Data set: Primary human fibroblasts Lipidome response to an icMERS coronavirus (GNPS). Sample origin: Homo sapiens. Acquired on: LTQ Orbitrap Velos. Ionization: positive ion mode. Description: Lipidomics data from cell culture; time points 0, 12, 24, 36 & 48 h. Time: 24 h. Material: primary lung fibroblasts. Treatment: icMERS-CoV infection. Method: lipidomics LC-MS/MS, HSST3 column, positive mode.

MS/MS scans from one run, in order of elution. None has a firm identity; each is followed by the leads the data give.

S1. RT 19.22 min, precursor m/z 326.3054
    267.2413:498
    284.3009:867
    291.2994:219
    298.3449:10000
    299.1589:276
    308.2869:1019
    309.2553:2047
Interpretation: Composition C20H40NO2+; not identified further. Some main peaks are unassigned, so the spectrum may be mixed.

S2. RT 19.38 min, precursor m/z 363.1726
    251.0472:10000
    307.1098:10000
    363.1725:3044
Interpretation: Tentative composition C20H28O4P+. Likely class: Organic phosphoric acids and derivatives.
Chance of each structure for C20H27O4P [M+H]+: bis(4-tert-butylphenyl) hydrogen phosphate, CC(C)(C)c1ccc(OP(=O)(O)Oc2ccc(C(C)(C)C)cc2)cc1, p=23%; bis(2-tert-butylphenyl) hydrogen phosphate, CC(C)(C)c1ccccc1OP(=O)(O)Oc1ccccc1C(C)(C)C, p=8%; not listed, p=69%
Assigned peaks: 251.0472 = C12H12O4P+; 307.1098 = C16H20O4P+; 363.1725 = C20H28O4P+ precursor

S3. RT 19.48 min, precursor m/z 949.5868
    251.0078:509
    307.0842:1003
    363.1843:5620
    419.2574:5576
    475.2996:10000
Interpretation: Tentative composition C56H87O8P2+. This scan alone may not settle the call.
Assigned peaks: 251.0078 = C4H13O8P2+; 307.0842 = C12H21O5P2+; 363.1843 = C17H33O4P2+

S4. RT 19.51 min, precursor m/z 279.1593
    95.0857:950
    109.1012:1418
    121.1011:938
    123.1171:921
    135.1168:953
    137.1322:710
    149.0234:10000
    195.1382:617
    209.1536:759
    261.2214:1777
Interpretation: C16H23O4+; most likely C16H22O4 as [M+H]+. No structure assigned. This scan alone may not settle the call.
Chance of each structure for C16H22O4 [M+H]+: Diisobutyl phthalate, CC(C)COC(=O)c1ccccc1C(=O)OCC(C)C, p=20%; Dibutyl phthalate, CCCCOC(=O)c1ccccc1C(=O)OCCCC, p=13%; MEHP, CCCCC(CC)COC(=O)c1ccccc1C(=O)O, p=7%; Octyl hydrogen phthalate, CCCCCCCCOC(=O)c1ccccc1C(=O)O, p=6%; not listed, p=54%
Assigned peaks: 95.0857 = C7H11+; 109.1012 = C8H13+; 121.1011 = C9H13+; 123.1171 = C9H15+; 135.1168 = C10H15+; 137.1322 = C10H17+; 149.0234 = C8H5O3+; 195.1382 = C12H19O2+; 209.1536 = C13H21O2+

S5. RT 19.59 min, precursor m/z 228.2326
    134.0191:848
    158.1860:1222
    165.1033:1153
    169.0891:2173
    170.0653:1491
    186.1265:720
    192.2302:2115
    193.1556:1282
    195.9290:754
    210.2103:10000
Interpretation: Tentative composition C14H30NO+.

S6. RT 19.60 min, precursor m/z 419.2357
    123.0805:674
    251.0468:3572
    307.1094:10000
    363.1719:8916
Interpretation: [M+H]+ of C24H35O4P; a weak lead is CC(C)(C)c1ccc(OP(=O)(O)Oc2ccccc2C(C)(C)C)c(C(C)(C)C)c1 or something close to it.
Chance of each structure for C24H35O4P [M+H]+: CC(C)(C)c1ccc(OP(=O)(O)Oc2ccccc2C(C)(C)C)c(C(C)(C)C)c1, p=13%; CC(C)(C)c1ccc(OP(=O)(O)Oc2ccc(C(C)(C)C)cc2C(C)(C)C)cc1 (in silico), p=5%; not listed, p=82%
Assigned peaks: 123.0805 = C8H11O+; 251.0468 = C12H12O4P+; 307.1094 = C16H20O4P+; 363.1719 = C20H28O4P+

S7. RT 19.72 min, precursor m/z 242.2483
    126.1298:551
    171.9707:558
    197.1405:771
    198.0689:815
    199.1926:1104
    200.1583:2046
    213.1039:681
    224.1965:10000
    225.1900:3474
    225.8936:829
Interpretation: Tentative composition C15H32NO+. This scan alone may not settle the call. Some main peaks are unassigned, so the spectrum may be mixed.

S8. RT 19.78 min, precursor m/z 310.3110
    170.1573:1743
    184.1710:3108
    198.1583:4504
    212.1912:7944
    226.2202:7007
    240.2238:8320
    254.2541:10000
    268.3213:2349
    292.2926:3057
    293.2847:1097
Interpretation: Tentative composition C20H40NO+. Some main peaks are unassigned, so the spectrum may be mixed.

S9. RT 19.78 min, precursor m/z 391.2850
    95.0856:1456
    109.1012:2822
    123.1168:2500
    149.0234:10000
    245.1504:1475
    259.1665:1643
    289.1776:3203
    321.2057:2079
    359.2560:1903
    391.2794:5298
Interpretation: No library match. No confident formula. Small ions: 123.1168 C9H15+, 109.1012 C8H13+, 95.0856 C7H11+.

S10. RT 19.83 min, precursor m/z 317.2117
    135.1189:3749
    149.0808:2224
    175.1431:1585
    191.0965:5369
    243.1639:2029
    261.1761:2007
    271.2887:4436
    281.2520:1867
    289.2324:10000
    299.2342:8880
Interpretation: Composition C20H29O3+; not identified further. This scan alone may not settle the call. Some main peaks are unassigned, so the spectrum may be mixed.

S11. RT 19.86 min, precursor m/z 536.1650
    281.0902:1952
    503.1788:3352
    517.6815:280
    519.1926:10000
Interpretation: Reads as siloxane background ion. This scan alone may not settle the call.

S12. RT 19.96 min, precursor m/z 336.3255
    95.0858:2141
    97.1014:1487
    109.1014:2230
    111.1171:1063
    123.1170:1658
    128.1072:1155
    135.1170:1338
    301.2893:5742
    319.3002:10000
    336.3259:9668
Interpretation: Composition C22H42NO+; not identified further.
Assigned peaks: 95.0858 = C7H11+; 97.1014 = C7H13+; 109.1014 = C8H13+; 111.1171 = C8H15+; 123.1170 = C9H15+; 128.1072 = C7H14NO+; 135.1170 = C10H15+; 301.2893 = C22H37+; 319.3002 = C22H39O+; 336.3259 = C22H42NO+ precursor

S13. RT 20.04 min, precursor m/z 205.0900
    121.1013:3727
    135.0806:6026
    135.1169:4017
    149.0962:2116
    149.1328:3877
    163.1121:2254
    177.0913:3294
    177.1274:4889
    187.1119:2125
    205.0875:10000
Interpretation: Tentative composition C9H17O3S+. The call may need more than this one scan.

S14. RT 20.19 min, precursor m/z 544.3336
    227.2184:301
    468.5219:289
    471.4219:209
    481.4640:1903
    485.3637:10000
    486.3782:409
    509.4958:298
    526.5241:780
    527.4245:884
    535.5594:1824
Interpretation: Composition C26H52NNaO7P+; not identified further. This scan alone may not settle the call. Some main peaks are unassigned, so the spectrum may be mixed.

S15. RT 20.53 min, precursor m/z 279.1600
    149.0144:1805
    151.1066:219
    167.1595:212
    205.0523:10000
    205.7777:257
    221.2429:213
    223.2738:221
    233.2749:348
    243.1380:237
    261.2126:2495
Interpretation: Composition C16H23O4+; not identified further. This scan alone may not settle the call. Some main peaks are unassigned, so the spectrum may be mixed.

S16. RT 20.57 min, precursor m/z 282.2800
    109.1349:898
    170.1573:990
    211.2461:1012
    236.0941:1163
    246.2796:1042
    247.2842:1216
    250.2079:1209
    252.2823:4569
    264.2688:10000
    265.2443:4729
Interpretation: C18H36NO+; most likely C18H35NO as [M+H]+. No structure assigned.

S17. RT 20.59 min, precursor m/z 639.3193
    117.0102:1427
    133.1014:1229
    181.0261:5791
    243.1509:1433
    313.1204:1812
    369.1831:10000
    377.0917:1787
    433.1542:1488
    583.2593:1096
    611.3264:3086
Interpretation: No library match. No confident formula. Neutral losses: CO to 611.3264, C4H8 to 583.2593. Small ions: 133.1014 C10H13+.

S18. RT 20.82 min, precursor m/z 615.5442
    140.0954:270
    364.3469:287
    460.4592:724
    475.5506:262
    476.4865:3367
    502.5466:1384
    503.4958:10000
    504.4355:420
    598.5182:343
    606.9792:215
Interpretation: Reads as inorganic or metal-containing ion. This scan alone may not settle the call.

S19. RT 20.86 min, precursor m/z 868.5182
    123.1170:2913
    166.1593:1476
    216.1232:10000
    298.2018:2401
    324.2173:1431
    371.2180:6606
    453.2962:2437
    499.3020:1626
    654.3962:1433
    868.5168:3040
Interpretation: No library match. No confident formula. Small ions: 166.1593 C11H20N+, 123.1170 C9H15+.

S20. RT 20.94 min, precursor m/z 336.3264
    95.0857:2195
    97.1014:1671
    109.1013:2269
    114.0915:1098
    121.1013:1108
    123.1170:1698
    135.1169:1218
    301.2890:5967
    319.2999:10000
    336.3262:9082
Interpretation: A weak lead: FA 22:2 amide, C22H41NO, [M+H]+.
Assigned peaks: 95.0857 = C7H11+; 97.1014 = C7H13+; 109.1013 = C8H13+; 114.0915 = C6H12NO+; 121.1013 = C9H13+; 123.1170 = C9H15+; 135.1169 = C10H15+; 301.2890 = C22H37+; 319.2999 = C22H39O+; 336.3262 = C22H42NO+ precursor

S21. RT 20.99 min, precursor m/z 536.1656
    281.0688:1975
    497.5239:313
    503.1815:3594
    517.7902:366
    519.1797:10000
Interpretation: Reads as siloxane background ion. This scan alone may not settle the call.

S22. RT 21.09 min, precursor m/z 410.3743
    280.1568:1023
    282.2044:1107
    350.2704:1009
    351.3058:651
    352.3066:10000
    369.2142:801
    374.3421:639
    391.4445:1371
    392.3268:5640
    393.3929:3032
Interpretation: Tentative composition C24H48N3O2+. This scan alone may not settle the call.

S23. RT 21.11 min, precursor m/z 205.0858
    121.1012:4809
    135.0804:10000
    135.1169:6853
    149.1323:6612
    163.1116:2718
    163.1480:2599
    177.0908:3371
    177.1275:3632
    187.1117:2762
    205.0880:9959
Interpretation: Composition C12H13O3+; not identified further.

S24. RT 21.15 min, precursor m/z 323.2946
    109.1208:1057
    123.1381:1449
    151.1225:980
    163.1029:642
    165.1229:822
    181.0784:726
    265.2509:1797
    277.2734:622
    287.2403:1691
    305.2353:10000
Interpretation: Tentative composition C21H39O2+. This scan alone may not settle the call. Some main peaks are unassigned, so the spectrum may be mixed.

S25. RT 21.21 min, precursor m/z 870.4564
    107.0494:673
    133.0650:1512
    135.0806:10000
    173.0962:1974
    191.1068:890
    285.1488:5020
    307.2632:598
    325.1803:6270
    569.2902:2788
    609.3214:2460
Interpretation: C54H64NO9+; most likely C54H60O9 as [M+NH4]+. No structure assigned.
Chance of each structure for C54H60O9 [M+NH4]+: CC1(C)c2ccc(cc2)OCC(O)COc2ccc(cc2)C(C)(C)c2ccc(cc2)OCC(O)COc2ccc(cc2)C(C)(C)c2ccc(cc2)OCC(O)COc2ccc1cc2, p=16%; CC(C)(c1ccc(O)cc1)c1ccc(OCC(O)COc2ccc(C(C)(C)c3ccc(OCC(O)COc4ccc(C(C)(C)c5ccc(OCC6CO6)cc5)cc4)cc3)cc2)cc1 (in silico), p=6%; C=C(C)c1ccccc1OCC(O)COc1ccc(C(C)(C)c2ccc(OCC(O)COc3ccc(C(C)(C)c4ccc(OCC(O)COc5ccccc5)cc4)cc3)cc2)cc1 (in silico), p=3%; not listed, p=75%
Assigned peaks: 107.0494 = C7H7O+; 133.0650 = C9H9O+; 135.0806 = C9H11O+; 173.0962 = C12H13O+; 191.1068 = C12H15O2+; 285.1488 = C18H21O3+; 307.2632 = C20H35O2+; 325.1803 = C21H25O3+; 569.2902 = C36H41O6+; 609.3214 = C39H45O6+

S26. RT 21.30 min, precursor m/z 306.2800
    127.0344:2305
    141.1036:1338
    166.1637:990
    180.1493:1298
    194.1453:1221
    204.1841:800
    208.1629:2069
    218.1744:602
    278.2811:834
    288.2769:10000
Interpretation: Tentative composition C20H36NO+. Some main peaks are unassigned, so the spectrum may be mixed.

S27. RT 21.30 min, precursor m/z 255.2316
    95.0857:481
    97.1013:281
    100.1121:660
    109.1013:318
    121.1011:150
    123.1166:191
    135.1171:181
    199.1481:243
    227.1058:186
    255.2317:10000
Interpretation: Composition C16H31O2+; not identified further.
Assigned peaks: 95.0857 = C7H11+; 97.1013 = C7H13+; 109.1013 = C8H13+; 121.1011 = C9H13+; 123.1166 = C9H15+; 135.1171 = C10H15+; 255.2317 = C16H31O2+ precursor

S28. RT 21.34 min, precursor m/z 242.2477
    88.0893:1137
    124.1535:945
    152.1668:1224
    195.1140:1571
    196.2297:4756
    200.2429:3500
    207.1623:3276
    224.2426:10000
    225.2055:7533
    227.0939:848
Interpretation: Tentative composition C15H32NO+. Some main peaks are unassigned, so the spectrum may be mixed.

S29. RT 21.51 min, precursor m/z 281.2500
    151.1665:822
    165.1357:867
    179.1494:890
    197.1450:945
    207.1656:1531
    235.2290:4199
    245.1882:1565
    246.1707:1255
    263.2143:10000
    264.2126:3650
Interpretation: Composition C18H33O2+; not identified further. This scan alone may not settle the call. Some main peaks are unassigned, so the spectrum may be mixed.

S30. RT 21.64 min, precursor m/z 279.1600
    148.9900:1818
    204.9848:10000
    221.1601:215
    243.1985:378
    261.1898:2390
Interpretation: Composition C16H23O4+; not identified further. This scan alone may not settle the call. Some main peaks are unassigned, so the spectrum may be mixed.
